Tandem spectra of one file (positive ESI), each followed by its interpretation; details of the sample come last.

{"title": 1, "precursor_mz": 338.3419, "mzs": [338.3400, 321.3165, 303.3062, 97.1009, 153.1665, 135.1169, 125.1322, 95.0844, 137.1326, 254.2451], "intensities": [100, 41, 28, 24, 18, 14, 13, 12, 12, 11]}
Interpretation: Fragments: 321.3165 C22H41O+, 303.3062 C22H39+, 135.1169 C10H15+, 97.1009 C7H13+. Tentatively the lipid FA 22:1 amide (C22H43NO, [M+H]+). Elutes at 6.8 min.

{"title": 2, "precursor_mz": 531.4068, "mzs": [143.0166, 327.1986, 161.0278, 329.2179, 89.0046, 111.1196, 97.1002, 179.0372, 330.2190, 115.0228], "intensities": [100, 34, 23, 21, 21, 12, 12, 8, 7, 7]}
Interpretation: Peaks explained: 143.0166 C6H7O2S+, 89.0046 C3H5OS+. Best ion formula, uncertain: C30H59O5S+. Estimated probability 0.80. Elutes at 7.7 min.
Possible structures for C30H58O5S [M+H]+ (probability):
  CCCCCCCCCCCCOC(=O)CCSCCC(=O)OCCCCCCC(O)CCCCC: 23%
  something else: 77%

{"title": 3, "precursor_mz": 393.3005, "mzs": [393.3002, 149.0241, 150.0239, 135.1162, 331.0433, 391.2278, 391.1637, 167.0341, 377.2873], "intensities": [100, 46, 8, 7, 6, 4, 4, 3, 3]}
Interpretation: C22H42NaO4+; most likely C22H42O4 as [M+Na]+. No structure assigned. Elutes at 7.3 min.

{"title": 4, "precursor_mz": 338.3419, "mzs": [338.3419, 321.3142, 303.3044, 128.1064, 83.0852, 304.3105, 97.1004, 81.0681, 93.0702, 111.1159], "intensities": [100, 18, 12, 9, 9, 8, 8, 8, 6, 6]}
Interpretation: Main product ions: 321.3142 C22H41O+, 303.3044 C22H39+, 128.1064 C7H14NO+, 83.0852 C6H11+. C22H44NO+; most likely C22H43NO as [M+H]+. No structure assigned. Estimated probability 0.87. Elutes at 7.5 min.

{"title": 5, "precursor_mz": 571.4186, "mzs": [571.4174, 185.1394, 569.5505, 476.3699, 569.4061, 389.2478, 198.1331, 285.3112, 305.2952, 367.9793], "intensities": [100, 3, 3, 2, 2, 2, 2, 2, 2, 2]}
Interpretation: Ion formula C30H60NaO8+; adduct and structure open. This ion alone may not settle the call. Elutes at 6.6 min.

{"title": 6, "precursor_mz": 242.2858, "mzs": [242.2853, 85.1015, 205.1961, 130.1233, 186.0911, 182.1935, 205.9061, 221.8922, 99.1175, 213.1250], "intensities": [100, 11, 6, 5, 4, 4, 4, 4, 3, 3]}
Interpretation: Best ion formula, uncertain: C16H36N+. This scan alone may not settle the call. Elutes at 7.6 min.

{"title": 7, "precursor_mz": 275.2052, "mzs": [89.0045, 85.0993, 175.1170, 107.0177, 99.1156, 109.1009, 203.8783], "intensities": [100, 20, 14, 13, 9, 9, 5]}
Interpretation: Ranked ion formulas (unconfirmed): C15H31O2S+, score 0.17. Elutes at 6.9 min.

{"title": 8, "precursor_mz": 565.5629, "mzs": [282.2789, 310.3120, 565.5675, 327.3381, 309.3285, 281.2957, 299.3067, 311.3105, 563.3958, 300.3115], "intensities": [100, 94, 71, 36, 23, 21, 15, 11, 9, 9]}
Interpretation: Fragment formulas: 327.3381 C20H43N2O+, 310.3120 C20H40NO+, 299.3067 C18H39N2O+, 282.2789 C18H36NO+, 281.2957 C18H37N2+. [M+H]+ of C36H72N2O2; probably N-[2-(hexadecanoylamino)ethyl]octadecanamide, CCCCCCCCCCCCCCCCCC(=O)NCCNC(=O)CCCCCCCCCCCCCCC or a near isomer. Estimated probability 0.72. Elutes at 7.8 min.
Possible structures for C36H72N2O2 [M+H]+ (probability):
  N-[2-(hexadecanoylamino)ethyl]octadecanamide, CCCCCCCCCCCCCCCCCC(=O)NCCNC(=O)CCCCCCCCCCCCCCC: 72%
  something else: 28%

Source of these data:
Mass spectrometer: maXis
Method: RP C18 LC-MS/MS positive, maXis qTOF
Run type: blank
Data set: AMG 500 antibiotics 09222016
